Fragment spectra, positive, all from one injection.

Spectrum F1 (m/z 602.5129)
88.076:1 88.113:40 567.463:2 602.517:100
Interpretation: Ion formula probably C38H68NO4+. A better scan would help confirm this. Retention 11.1 min.
Peak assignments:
88.113 C5H14N+
602.517 precursor

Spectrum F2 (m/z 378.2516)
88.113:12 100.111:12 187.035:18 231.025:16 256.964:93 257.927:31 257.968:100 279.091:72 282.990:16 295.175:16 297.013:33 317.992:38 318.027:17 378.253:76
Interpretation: Unassigned. Retention 12.8 min.

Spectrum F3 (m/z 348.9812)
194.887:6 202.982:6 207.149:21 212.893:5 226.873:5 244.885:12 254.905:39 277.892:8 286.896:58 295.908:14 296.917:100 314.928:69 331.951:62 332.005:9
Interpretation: Reads as inorganic or metal-containing ion. Retention 12.9 min.

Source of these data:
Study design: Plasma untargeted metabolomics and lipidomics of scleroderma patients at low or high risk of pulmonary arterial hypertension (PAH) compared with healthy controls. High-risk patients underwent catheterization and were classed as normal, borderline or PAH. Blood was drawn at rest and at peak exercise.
Method: reversed-phase LC-MS, positive mode, QTOF
Run type: pooled QC
Data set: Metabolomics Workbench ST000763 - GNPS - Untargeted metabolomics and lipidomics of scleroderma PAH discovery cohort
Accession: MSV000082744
